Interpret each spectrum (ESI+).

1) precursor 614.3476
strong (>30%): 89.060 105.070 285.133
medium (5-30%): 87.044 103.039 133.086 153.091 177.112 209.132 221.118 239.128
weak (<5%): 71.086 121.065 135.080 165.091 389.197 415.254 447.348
Small ions: 105.070 C8H9+, 103.039 C4H7O3+, 89.060 C4H9O2+, 87.044 C4H7O2+. Often a marker: 89.060 (polyethylene glycol unit); isomers are possible. Formula: undetermined. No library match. Observed at 5.1 min.

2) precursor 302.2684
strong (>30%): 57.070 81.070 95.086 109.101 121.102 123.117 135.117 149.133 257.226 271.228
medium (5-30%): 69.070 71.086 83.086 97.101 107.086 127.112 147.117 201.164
Ion formula probably C17H36NO3+. Observed at 5.2 min.
Peak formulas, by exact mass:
- 57.070 = C4H9+
- 69.070 = C5H9+
- 71.086 = C5H11+
- 81.070 = C6H9+
- 83.086 = C6H11+
- 95.086 = C7H11+
- 97.101 = C7H13+
- 107.086 = C8H11+ (C9H25NO3 lost)
- 109.101 = C8H13+ (C9H23NO3 lost)
- 121.102 = C9H13+ (C8H23NO3 lost)
- 123.117 = C9H15+ (C8H21NO3 lost)
- 127.112 = C8H15O+ (C9H21NO2 lost)
- 135.117 = C10H15+ (C7H21NO3 lost)
- 147.117 = C11H15+ (C6H21NO3 lost)
- 149.133 = C11H17+ (C6H19NO3 lost)
- 271.228 = C16H31O3+ (CH5N lost)

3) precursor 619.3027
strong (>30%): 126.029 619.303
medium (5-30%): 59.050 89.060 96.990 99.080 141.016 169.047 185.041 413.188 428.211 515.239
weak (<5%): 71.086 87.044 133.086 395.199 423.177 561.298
Small ions: 89.060 C4H9O2+, 87.044 C4H7O2+, 71.086 C5H11+, 59.050 C3H7O+. Often a marker: 89.060 (polyethylene glycol unit); isomers are possible. Formula: undetermined. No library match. Observed at 5.1 min.

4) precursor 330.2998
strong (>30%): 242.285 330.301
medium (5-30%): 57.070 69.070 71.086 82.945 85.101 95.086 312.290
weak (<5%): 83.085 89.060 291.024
Tentatively N-hexadecyl-2,3-dihydroxypropanamide, CCCCCCCCCCCCCCCCNC(=O)C(O)CO or a related isomer (C19H39NO3, [M+H]+). Observed at 5.2 min.
Peak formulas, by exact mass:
- 57.070 = C4H9+
- 69.070 = C5H9+
- 71.086 = C5H11+
- 83.085 = C6H11+
- 85.101 = C6H13+
- 95.086 = C7H11+
- 242.285 = C16H36N+ (C3H4O3 lost)
- 312.290 = C19H38NO2+ (H2O lost)
- 330.301 = C19H40NO3+ precursor
Structure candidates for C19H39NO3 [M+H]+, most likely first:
- N-hexadecyl-2,3-dihydroxypropanamide, CCCCCCCCCCCCCCCCNC(=O)C(O)CO 0.63
- not listed 0.37

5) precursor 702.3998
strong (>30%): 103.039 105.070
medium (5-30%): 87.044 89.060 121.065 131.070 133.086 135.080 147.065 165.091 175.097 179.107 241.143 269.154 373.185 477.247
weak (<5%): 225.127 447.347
Small ions: 105.070 C8H9+, 103.039 C4H7O3+, 89.060 C4H9O2+, 87.044 C4H7O2+. Often a marker: 89.060 (polyethylene glycol unit); isomers are possible. Formula: undetermined. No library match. Observed at 5.1 min.

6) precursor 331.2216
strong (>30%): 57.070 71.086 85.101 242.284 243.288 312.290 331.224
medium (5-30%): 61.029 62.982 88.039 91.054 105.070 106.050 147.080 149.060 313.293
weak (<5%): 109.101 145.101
Small ions: 106.050 C3H8NO3+, 105.070 C8H9+, 91.054 C7H7+, 88.039 C3H6NO2+, 85.101 C6H13+, 71.086 C5H11+, 61.029 C2H5O2+, 57.070 C4H9+. Formula: undetermined. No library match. Observed at 5.1 min.

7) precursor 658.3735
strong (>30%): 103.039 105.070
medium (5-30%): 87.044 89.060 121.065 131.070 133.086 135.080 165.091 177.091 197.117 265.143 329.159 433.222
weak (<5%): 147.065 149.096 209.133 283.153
Small ions: 131.070 C6H11O3+, 105.070 C8H9+, 103.039 C4H7O3+, 89.060 C4H9O2+, 87.044 C4H7O2+. Ranked ion formulas (unconfirmed): C40H52NO7+, score 0.37. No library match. Observed at 5.1 min.

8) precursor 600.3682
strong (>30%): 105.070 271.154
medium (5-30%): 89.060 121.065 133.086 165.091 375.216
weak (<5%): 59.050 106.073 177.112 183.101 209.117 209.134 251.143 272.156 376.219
Small ions: 105.070 C8H9+, 89.060 C4H9O2+. Often a marker: 89.060 (polyethylene glycol unit); isomers are possible. Formula: undetermined. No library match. Observed at 5.1 min.

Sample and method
Source given for the study: environmental samples
Acquired on: Q Exactive
Preparation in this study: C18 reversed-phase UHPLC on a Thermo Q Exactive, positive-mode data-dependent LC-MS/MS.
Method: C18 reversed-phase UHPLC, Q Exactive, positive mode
Study: EMP 500 Metabolomics
Tags: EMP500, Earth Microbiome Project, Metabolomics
